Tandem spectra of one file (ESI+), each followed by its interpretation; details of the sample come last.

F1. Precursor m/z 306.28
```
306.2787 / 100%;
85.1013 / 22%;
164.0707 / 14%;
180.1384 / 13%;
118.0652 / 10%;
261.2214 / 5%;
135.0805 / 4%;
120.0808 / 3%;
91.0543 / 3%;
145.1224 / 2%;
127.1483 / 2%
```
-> Fragments with one fitting formula: 135.0805 C9H11O+, 127.1483 C9H19+, 120.0808 C8H10N+, 91.0543 C7H7+, 85.1013 C6H13+. Commonly read as 120.0808 (phenylalanine immonium), though other structures fit. Retention time: 9.4 min.

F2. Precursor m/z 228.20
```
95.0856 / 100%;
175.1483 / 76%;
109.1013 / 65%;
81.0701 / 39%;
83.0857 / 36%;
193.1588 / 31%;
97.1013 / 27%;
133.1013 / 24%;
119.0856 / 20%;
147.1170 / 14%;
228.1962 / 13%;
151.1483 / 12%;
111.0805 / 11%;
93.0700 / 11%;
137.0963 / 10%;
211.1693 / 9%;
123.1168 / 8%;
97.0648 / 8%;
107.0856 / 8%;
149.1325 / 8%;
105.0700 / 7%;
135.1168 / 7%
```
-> Unknown. Retention time: 9.4 min.

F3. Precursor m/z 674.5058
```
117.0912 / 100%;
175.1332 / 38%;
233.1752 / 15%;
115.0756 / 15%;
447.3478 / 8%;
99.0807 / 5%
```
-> Fragments with one fitting formula: 117.0912 C6H13O2+, 115.0756 C6H11O2+. Retention time: 9.6 min.

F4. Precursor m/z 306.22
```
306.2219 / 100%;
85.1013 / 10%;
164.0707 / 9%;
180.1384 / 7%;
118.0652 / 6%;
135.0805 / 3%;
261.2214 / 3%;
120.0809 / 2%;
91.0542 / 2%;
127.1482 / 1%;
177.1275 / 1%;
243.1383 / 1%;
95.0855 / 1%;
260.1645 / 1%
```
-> Fragments with one fitting formula: 127.1482 C9H19+, 120.0809 C8H10N+, 118.0652 C8H8N+, 95.0855 C7H11+, 91.0542 C7H7+, 85.1013 C6H13+. Commonly read as 120.0809 (phenylalanine immonium), 91.0542 (benzyl or tropylium), though other structures fit. Retention time: 9.4 min.

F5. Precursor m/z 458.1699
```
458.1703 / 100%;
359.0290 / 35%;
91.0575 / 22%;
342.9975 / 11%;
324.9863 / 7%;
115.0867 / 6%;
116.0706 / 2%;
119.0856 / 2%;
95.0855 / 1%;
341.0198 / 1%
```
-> Reads as siloxane background ion. Estimated probability 0.95. Retention time: 9.6 min.

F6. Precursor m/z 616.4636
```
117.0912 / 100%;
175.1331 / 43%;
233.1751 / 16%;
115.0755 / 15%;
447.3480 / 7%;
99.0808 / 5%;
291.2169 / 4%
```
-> Fragments with one fitting formula: 117.0912 C6H13O2+, 115.0755 C6H11O2+, 99.0808 C6H11O+. Retention time: 9.1 min.

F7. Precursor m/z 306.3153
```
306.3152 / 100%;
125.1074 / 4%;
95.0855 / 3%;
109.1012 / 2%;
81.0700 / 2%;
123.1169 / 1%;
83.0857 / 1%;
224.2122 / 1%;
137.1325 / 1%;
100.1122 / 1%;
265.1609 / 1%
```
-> Fragments with one fitting formula: 137.1325 C10H17+, 123.1169 C9H15+, 109.1012 C8H13+, 100.1122 C6H14N+, 95.0855 C7H11+, 83.0857 C6H11+, 81.0700 C6H9+. Retention time: 9.6 min.

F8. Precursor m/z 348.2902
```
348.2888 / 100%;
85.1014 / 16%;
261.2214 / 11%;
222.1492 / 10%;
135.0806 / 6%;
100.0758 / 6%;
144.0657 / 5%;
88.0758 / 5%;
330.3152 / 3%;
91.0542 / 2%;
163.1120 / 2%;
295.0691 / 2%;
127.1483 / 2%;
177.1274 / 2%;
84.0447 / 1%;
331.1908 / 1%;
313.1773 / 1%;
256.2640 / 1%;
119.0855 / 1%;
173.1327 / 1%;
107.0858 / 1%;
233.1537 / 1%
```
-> Fragments with one fitting formula: 173.1327 C13H17+, 163.1120 C11H15O+, 144.0657 C6H10NO3+, 135.0806 C9H11O+, 127.1483 C9H19+, 119.0855 C9H11+, 107.0858 C8H11+, 100.0758 C5H10NO+, 91.0542 C7H7+, 88.0758 C4H10NO+, 85.1014 C6H13+, 84.0447 C4H6NO+. Retention time: 9.4 min.

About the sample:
Source given for the study: environmental samples
Mass spectrometer: Q Exactive
Extract: solid-phase extraction (PPL)
Setting: coral reef, Moorea
Material: reef seawater dissolved organic matter (PPL extract)
Title: Environmental Metabolomics from coral reef DOM from Moorea
